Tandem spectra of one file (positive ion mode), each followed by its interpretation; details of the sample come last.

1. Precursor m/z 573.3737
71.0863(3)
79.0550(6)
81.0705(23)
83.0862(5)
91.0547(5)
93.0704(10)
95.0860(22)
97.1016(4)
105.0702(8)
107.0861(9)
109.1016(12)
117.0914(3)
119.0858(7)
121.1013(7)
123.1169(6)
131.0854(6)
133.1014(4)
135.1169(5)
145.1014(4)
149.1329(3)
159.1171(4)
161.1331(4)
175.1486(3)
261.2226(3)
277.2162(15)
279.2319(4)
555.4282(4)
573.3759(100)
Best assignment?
Fragments with one fitting formula: 161.1331 C12H17+, 159.1171 C12H15+, 149.1329 C11H17+, 145.1014 C11H13+, 135.1169 C10H15+, 133.1014 C10H13+, 131.0854 C10H11+, 123.1169 C9H15+, 121.1013 C9H13+, 119.0858 C9H11+, 117.0914 C6H13O2+, 109.1016 C8H13+, 107.0861 C8H11+, 105.0702 C8H9+, 97.1016 C7H13+, 95.0860 C7H11+, 93.0704 C7H9+, 91.0547 C7H7+, 83.0862 C6H11+. No formula scored well. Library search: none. It comes off at 13.7 min.

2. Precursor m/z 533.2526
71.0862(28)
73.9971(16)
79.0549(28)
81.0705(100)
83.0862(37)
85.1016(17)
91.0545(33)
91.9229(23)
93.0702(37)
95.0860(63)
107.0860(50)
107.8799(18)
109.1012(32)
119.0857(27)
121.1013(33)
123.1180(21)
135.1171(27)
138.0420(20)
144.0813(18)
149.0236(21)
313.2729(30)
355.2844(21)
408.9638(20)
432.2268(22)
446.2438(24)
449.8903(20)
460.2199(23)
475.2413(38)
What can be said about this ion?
Fragments with one fitting formula: 144.0813 C10H10N+, 135.1171 C10H15+, 121.1013 C9H13+, 119.0857 C9H11+, 109.1012 C8H13+, 107.0860 C8H11+, 95.0860 C7H11+, 93.0702 C7H9+, 91.0545 C7H7+, 85.1016 C6H13+, 81.0705 C6H9+. Tentative formulas, best first: C24H41N2O9S+ (score 0.16, explains 67%). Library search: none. It comes off at 14.0 min.

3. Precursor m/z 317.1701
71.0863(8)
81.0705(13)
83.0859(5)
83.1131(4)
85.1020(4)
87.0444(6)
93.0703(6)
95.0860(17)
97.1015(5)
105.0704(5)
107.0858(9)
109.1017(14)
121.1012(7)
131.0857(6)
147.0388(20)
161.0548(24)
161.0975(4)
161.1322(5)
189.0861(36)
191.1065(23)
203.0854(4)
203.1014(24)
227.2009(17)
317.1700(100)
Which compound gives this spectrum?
Fragments with one fitting formula: 131.0857 C10H11+, 121.1012 C9H13+, 109.1017 C8H13+, 107.0858 C8H11+, 105.0704 C8H9+, 97.1015 C7H13+, 95.0860 C7H11+, 93.0703 C7H9+, 87.0444 C4H7O2+, 83.0859 C6H11+, 81.0705 C6H9+. No formula scored well. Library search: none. It comes off at 13.9 min.

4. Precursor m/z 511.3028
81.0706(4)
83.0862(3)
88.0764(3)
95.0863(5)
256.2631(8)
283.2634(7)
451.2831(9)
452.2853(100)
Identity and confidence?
Likely formula C29H44O6 ([M+Na]+, ion C29H44NaO6+). It comes off at 13.9 min.

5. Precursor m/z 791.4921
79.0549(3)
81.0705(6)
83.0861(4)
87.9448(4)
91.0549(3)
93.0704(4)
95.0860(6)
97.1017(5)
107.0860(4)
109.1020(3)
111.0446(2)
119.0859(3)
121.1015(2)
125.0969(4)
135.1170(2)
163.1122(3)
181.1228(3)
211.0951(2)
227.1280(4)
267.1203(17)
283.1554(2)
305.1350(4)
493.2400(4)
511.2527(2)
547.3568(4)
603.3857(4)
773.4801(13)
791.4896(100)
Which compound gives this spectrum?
Fragments with one fitting formula: 163.1122 C11H15O+, 135.1170 C10H15+, 121.1015 C9H13+, 119.0859 C9H11+, 111.0446 C6H7O2+, 107.0860 C8H11+, 97.1017 C7H13+, 95.0860 C7H11+, 93.0704 C7H9+, 83.0861 C6H11+, 81.0705 C6H9+, 79.0549 C6H7+. No formula scored well. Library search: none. It comes off at 13.6 min.

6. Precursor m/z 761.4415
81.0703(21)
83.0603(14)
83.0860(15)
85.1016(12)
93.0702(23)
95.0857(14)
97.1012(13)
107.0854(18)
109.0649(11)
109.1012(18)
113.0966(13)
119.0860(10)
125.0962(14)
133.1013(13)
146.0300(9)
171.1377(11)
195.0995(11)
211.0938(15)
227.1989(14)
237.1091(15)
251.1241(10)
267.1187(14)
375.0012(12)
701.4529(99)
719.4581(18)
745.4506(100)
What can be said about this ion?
Ion formula probably C40H66NaO12+. This ion alone may not settle the call. It comes off at 13.8 min.

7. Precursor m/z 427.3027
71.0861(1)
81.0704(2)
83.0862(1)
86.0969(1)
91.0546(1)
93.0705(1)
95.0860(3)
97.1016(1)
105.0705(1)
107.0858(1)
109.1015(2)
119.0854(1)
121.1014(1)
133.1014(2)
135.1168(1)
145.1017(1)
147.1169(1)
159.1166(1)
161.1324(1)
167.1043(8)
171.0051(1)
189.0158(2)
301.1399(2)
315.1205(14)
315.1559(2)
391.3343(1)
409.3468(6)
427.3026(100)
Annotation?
Fragments with one fitting formula: 147.1169 C11H15+, 145.1017 C11H13+, 133.1014 C10H13+, 121.1014 C9H13+, 119.0854 C9H11+, 109.1015 C8H13+, 107.0858 C8H11+, 105.0705 C8H9+, 97.1016 C7H13+, 95.0860 C7H11+, 93.0705 C7H9+, 83.0862 C6H11+, 81.0704 C6H9+, 71.0861 C5H11+. No formula scored well. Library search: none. It comes off at 13.8 min.

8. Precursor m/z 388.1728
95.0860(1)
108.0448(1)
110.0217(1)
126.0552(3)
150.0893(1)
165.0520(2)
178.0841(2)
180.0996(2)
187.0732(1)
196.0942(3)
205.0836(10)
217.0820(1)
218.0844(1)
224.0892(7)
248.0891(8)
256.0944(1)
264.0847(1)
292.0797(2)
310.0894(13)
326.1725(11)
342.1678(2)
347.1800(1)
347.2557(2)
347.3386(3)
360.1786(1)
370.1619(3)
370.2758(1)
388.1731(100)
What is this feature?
The ion is C19H27NNaO6+. Confidence 0.97. It comes off at 14.0 min.
Fragment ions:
  95.0860: C7H11+
  108.0448: C6H6NO+
  110.0217: C3H5NNaO2+
  126.0552: C6H8NO2+
  150.0893: C7H13NNaO+
  165.0520: C7H10NaO3+
  178.0841: C8H13NNaO2+
  180.0996: C8H15NNaO2+
  187.0732: C10H12NaO2+
  196.0942: C8H15NNaO3+
  205.0836: C10H14NaO3+
  224.0892: C9H15NNaO4+
  248.0891: C11H15NNaO4+
  256.0944: C13H15NNaO3+
  264.0847: C11H15NNaO5+
  292.0797: C12H15NNaO6+ (loss of C7H12)
  326.1725: C18H25NNaO3+ (loss of CH2O3)
  342.1678: C18H25NNaO4+ (loss of CH2O2)
  360.1786: C18H27NNaO5+ (loss of CO)
  388.1731: C19H27NNaO6+ (precursor)

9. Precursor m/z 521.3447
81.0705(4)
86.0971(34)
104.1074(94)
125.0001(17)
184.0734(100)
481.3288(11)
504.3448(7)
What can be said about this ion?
Fragments with one fitting formula: 104.1074 C5H14NO+, 86.0971 C5H12N+. No formula scored well. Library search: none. It comes off at 13.6 min.

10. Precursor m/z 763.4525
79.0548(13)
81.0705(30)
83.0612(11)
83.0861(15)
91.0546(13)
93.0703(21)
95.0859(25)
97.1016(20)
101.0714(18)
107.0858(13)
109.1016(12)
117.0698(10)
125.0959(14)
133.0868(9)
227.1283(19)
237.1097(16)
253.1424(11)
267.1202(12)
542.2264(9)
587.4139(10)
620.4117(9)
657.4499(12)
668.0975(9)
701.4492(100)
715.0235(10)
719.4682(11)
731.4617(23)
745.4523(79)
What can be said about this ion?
Fragments with one fitting formula: 125.0959 C8H13O+, 117.0698 C9H9+, 109.1016 C8H13+, 107.0858 C8H11+, 101.0714 C4H9N2O+, 97.1016 C7H13+, 95.0859 C7H11+, 93.0703 C7H9+, 91.0546 C7H7+, 83.0861 C6H11+, 81.0705 C6H9+, 79.0548 C6H7+. No formula scored well. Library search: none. It comes off at 13.9 min.

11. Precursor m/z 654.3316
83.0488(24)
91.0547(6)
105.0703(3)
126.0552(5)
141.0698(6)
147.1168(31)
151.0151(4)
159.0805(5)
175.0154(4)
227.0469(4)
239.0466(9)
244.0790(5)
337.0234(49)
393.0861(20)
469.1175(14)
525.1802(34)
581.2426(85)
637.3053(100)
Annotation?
[M+NH4]+ of C33H50O8P2; best candidate, uncertain: CC(C)(C)c1ccc(OP2(=O)OCC3(CO2)COP(=O)(Oc2ccc(C(C)(C)C)cc2C(C)(C)C)OC3)c(C(C)(C)C)c1. Class: Organic phosphoric acids and derivatives. Confidence 0.64. It comes off at 13.6 min.
Ranked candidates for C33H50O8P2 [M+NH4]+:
  CC(C)(C)c1ccc(OP2(=O)OCC3(CO2)COP(=O)(Oc2ccc(C(C)(C)C)cc2C(C)(C)C)OC3)c(C(C)(C)C)c1, p=64%
  not listed, p=36%
Fragment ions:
  83.0488: C5H7O+
  91.0547: C7H7+
  141.0698: C11H9+
  147.1168: C11H15+
  159.0805: C11H11O+
  175.0154: C6H8O4P+
  227.0469: C10H12O4P+
  239.0466: C11H12O4P+
  337.0234: C11H15O8P2+
  393.0861: C15H23O8P2+
  469.1175: C21H27O8P2+
  525.1802: C25H35O8P2+
  581.2426: C29H43O8P2+ (loss of C4H11N)
  637.3053: C33H51O8P2+ (loss of NH3)

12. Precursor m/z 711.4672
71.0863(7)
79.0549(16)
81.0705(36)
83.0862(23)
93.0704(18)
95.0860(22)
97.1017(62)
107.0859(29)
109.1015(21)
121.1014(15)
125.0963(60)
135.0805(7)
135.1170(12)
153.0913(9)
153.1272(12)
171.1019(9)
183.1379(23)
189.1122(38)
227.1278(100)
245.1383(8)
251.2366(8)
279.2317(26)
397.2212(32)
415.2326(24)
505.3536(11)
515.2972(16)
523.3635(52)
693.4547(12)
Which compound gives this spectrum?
Ion formula probably C39H67O11+. It comes off at 13.7 min.
Fragment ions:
  71.0863: C5H11+
  79.0549: C6H7+
  81.0705: C6H9+
  83.0862: C6H11+
  93.0704: C7H9+
  95.0860: C7H11+
  97.1017: C7H13+
  107.0859: C8H11+
  109.1015: C8H13+
  121.1014: C9H13+
  125.0963: C8H13O+
  135.0805: C9H11O+
  135.1170: C10H15+
  153.0913: C9H13O2+
  153.1272: C10H17O+
  171.1019: C9H15O3+
  183.1379: C11H19O2+
  189.1122: C9H17O4+
  227.1278: C12H19O4+
  245.1383: C12H21O5+
  251.2366: C17H31O+
  279.2317: C18H31O2+
  415.2326: C21H35O8+
  505.3536: C30H49O6+
  523.3635: C30H51O7+

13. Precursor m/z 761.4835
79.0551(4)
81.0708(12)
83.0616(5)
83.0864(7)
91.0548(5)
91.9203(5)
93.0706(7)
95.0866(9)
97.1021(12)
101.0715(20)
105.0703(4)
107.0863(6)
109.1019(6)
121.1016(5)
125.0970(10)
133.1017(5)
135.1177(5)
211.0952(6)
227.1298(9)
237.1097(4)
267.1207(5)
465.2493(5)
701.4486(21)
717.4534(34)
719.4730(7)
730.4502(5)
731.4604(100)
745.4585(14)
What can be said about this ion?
Fragments with one fitting formula: 121.1016 C9H13+, 109.1019 C8H13+, 101.0715 C4H9N2O+, 91.0548 C7H7+. No formula scored well. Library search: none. It comes off at 14.0 min.

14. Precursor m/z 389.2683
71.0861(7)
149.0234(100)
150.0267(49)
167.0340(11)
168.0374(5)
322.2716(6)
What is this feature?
Likely formula C24H36O4 ([M+H]+, ion C24H37O4+). Class: Benzene and substituted derivatives. Confidence 0.82. It comes off at 13.8 min.
Ranked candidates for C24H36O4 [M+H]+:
  2-O-(2-cyclohexylethyl) 1-O-octyl benzene-1,2-dicarboxylate, CCCCCCCCOC(=O)c1ccccc1C(=O)OCCC1CCCCC1, p=13%
  CCCCC(CC)COC(=O)c1ccccc1C(=O)OCCC1CCCCC1, p=13%
  2-O-(2-ethylcyclohexyl) 1-O-octyl benzene-1,2-dicarboxylate, CCCCCCCCOC(=O)c1ccccc1C(=O)OC1CCCCC1CC, p=5%
  not listed, p=69%
Fragment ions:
  71.0861: C5H11+
  149.0234: C8H5O3+
  167.0340: C8H7O4+

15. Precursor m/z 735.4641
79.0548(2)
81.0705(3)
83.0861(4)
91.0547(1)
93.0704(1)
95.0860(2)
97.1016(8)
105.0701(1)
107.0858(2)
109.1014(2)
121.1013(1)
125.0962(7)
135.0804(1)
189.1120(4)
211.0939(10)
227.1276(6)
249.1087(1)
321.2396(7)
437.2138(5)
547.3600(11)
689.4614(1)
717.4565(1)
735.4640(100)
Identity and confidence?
Fragments with one fitting formula: 135.0804 C9H11O+, 125.0962 C8H13O+, 121.1013 C9H13+, 109.1014 C8H13+, 107.0858 C8H11+, 105.0701 C8H9+, 97.1016 C7H13+, 95.0860 C7H11+, 93.0704 C7H9+, 91.0547 C7H7+, 83.0861 C6H11+, 81.0705 C6H9+, 79.0548 C6H7+. No formula scored well. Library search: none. It comes off at 14.0 min.

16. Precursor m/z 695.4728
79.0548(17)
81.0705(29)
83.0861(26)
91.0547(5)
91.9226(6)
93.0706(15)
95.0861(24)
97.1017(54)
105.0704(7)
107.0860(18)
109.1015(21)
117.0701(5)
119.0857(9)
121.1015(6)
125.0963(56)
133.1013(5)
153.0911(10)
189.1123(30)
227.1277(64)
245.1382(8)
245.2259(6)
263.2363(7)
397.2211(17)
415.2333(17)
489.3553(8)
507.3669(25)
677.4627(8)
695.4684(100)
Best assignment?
Mass differences fit H2O to 677.4627. Fragments with one fitting formula: 133.1013 C10H13+, 125.0963 C8H13O+, 121.1015 C9H13+, 119.0857 C9H11+, 117.0701 C9H9+, 109.1015 C8H13+, 107.0860 C8H11+, 105.0704 C8H9+, 97.1017 C7H13+, 95.0861 C7H11+, 91.0547 C7H7+, 83.0861 C6H11+, 81.0705 C6H9+, 79.0548 C6H7+. No formula scored well. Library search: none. It comes off at 14.1 min.

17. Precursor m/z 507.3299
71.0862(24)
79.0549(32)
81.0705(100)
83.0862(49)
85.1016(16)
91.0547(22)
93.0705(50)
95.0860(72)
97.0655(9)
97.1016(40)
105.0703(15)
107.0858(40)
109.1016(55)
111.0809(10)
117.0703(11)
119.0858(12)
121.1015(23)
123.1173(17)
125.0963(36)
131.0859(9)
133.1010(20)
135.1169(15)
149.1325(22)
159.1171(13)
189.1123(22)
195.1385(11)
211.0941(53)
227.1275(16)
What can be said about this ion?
Fragments with one fitting formula: 159.1171 C12H15+, 149.1325 C11H17+, 135.1169 C10H15+, 133.1010 C10H13+, 131.0859 C10H11+, 125.0963 C8H13O+, 123.1173 C9H15+, 121.1015 C9H13+, 119.0858 C9H11+, 117.0703 C9H9+, 111.0809 C7H11O+, 109.1016 C8H13+, 107.0858 C8H11+, 105.0703 C8H9+, 97.1016 C7H13+, 95.0860 C7H11+, 93.0705 C7H9+, 91.0547 C7H7+, 85.1016 C6H13+, 81.0705 C6H9+, 79.0549 C6H7+. No formula scored well. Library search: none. It comes off at 13.7 min.

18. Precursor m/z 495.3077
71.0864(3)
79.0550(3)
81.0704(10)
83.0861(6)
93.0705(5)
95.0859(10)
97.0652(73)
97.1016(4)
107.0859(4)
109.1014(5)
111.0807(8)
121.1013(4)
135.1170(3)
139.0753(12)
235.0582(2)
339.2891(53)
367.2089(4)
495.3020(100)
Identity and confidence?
Fragments with one fitting formula: 121.1013 C9H13+, 111.0807 C7H11O+, 109.1014 C8H13+, 97.1016 C7H13+, 97.0652 C6H9O+, 95.0859 C7H11+, 93.0705 C7H9+, 83.0861 C6H11+, 81.0704 C6H9+. Tentative formulas, best first: C29H44NaO5+ (score 0.12, explains 88%). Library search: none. It comes off at 14.1 min.

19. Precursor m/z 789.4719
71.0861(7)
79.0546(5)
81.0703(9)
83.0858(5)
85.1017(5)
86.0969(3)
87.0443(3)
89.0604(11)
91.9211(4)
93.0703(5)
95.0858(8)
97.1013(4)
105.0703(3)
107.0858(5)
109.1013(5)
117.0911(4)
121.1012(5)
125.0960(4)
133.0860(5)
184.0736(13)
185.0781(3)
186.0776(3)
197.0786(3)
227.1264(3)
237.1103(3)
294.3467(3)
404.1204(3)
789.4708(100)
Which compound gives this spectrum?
Fragments with one fitting formula: 133.0860 C6H13O3+, 125.0960 C8H13O+, 121.1012 C9H13+, 117.0911 C6H13O2+, 109.1013 C8H13+, 107.0858 C8H11+, 105.0703 C8H9+, 97.1013 C7H13+, 95.0858 C7H11+, 93.0703 C7H9+, 89.0604 C4H9O2+, 87.0443 C4H7O2+, 86.0969 C5H12N+, 85.1017 C6H13+, 83.0858 C6H11+, 81.0703 C6H9+, 79.0546 C6H7+, 71.0861 C5H11+. No formula scored well. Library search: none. It comes off at 14.2 min.

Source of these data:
Acquired on: Q Exactive
This injection: medium: OBA agar; run type: medium control; extract: ethyl acetate
Title: Streptomyces scabiei 87.22 MYMm/YMSm/OBA positive and negative ionization mode
Tags: plant pathogen Streptomyces scabiei
Repository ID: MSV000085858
